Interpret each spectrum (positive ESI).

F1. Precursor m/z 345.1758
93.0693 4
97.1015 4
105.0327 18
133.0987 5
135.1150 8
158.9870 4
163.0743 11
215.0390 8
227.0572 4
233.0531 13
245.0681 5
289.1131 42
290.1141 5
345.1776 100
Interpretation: Losses from the precursor: C4H8 to 289.1131. Fragments with one fitting formula: 97.1015 C7H13+. No confident formula. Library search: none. Eluted at 6.4 min.

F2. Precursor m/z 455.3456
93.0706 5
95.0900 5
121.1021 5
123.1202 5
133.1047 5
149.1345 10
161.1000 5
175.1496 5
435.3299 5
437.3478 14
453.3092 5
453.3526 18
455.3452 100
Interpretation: Fragments with one fitting formula: 149.1345 C11H17+, 121.1021 C9H13+, 93.0706 C7H9+. No confident formula. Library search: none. Eluted at 8.5 min.

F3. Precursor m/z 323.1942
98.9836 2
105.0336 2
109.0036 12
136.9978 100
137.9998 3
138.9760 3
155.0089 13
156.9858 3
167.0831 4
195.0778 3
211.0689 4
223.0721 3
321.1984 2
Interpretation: Candidate ion formulas, none certain: C17H27N2O4+ (65% of fragment height). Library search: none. Eluted at 6.4 min.

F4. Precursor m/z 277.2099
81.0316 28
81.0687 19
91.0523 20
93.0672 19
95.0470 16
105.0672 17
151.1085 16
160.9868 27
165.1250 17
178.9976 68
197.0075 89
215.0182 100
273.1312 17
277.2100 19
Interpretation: No confident formula. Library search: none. Eluted at 6.8 min.

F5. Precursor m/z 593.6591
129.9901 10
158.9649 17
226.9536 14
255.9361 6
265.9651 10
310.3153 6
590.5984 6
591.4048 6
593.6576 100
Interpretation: Likely inorganic or metal-containing ion. Eluted at 11.7 min.

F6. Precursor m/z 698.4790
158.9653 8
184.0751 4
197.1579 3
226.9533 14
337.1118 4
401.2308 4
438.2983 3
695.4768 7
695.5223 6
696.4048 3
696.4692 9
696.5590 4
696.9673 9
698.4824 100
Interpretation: Tentative composition C38H69NO8P+. Eluted at 9.2 min.

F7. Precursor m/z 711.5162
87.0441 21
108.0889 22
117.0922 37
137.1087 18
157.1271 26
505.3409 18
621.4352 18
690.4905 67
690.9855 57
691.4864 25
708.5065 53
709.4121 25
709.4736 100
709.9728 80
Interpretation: Fragments with one fitting formula: 137.1087 C8H13N2+, 87.0441 C4H7O2+. No confident formula. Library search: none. Eluted at 9.4 min.

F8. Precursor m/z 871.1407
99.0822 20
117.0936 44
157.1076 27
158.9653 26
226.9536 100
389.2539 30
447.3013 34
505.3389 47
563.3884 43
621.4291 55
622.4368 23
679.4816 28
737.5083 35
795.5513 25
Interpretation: Fragments with one fitting formula: 99.0822 C6H11O+. No confident formula. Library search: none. Eluted at 10.4 min.

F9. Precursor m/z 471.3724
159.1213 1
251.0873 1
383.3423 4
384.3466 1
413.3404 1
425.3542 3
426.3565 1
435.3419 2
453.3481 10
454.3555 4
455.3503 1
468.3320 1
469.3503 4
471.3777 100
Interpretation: No confident formula. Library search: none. Eluted at 7.8 min.

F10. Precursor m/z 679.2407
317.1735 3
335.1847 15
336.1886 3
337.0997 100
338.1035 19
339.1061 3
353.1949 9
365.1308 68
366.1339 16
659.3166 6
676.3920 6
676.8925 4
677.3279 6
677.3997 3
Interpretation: Candidate ion formulas, none certain: C36H39O13+ (76% of fragment height); C29H43O18+ (76% of fragment height). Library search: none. Eluted at 6.6 min.

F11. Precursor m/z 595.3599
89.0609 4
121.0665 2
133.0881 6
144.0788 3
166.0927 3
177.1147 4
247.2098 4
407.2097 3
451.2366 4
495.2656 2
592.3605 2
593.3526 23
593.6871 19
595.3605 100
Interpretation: Fragments with one fitting formula: 89.0609 C4H9O2+. Possible markers: 89.0609 (polyethylene glycol unit). No confident formula. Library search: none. Eluted at 6.9 min.

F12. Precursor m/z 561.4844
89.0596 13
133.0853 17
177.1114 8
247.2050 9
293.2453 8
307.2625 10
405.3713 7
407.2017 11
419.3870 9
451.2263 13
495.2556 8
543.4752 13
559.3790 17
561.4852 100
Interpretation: Tentative composition C36H65O4+. This scan alone may not settle the call. Eluted at 6.8 min.
Peaks:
  247.2050: C17H27O+
  293.2453: C19H33O2+
  307.2625: C20H35O2+
  405.3713: C27H49O2+
  419.3870: C28H51O2+
  543.4752: C36H63O3+
  561.4852: C36H65O4+ precursor

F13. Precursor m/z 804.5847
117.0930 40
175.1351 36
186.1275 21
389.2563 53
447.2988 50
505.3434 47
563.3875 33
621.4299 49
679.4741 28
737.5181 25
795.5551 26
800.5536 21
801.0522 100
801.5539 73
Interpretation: Fragments with one fitting formula: 117.0930 C6H13O2+. No confident formula. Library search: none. Eluted at 9.8 min.

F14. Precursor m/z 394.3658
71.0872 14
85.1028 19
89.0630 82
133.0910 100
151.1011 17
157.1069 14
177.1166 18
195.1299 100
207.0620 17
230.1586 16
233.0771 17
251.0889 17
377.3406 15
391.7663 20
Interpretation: Losses from the precursor: NH3 to 377.3406. Fragments with one fitting formula: 85.1028 C6H13+, 71.0872 C5H11+. No confident formula. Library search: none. Eluted at 7.5 min.

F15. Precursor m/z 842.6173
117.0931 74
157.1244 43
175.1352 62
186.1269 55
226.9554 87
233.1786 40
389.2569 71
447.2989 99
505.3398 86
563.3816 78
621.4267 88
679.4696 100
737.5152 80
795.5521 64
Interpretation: Fragments with one fitting formula: 157.1244 C9H17O2+, 117.0931 C6H13O2+. No confident formula. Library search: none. Eluted at 10.0 min.

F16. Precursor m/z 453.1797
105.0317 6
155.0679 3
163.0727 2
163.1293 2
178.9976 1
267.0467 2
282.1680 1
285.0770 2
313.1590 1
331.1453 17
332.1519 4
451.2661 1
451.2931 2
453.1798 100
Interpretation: Candidate ion formulas, none certain: C23H25N4O6+ (87% of fragment height). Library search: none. Eluted at 6.7 min.

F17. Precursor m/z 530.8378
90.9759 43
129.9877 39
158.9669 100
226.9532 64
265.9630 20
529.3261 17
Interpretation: Likely inorganic or metal-containing ion. Eluted at 12.0 min.

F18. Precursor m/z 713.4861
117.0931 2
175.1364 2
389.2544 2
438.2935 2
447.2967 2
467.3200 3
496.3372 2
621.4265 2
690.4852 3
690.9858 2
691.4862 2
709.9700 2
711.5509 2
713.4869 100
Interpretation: Fragments with one fitting formula: 117.0931 C6H13O2+. No confident formula. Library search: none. Eluted at 9.3 min.

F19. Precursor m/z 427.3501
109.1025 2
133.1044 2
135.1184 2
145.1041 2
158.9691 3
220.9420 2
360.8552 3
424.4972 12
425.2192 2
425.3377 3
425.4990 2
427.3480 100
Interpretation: Fragments with one fitting formula: 135.1184 C10H15+, 109.1025 C8H13+. No confident formula. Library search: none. Eluted at 8.5 min.

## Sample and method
Organism: Homo sapiens
MS platform: impact
Study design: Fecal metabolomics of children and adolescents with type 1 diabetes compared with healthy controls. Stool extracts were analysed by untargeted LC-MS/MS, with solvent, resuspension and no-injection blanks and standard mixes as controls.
Sample: clinical group: healthy; method: C18 reverse phase, positive ESI, Bruker Maxis Impact; material: feces; extract: methanol-water (1:1)
Title: SEED Grants - - Fecal
Tags: GNPS, SEED Grants, Metabolomics, Fecal
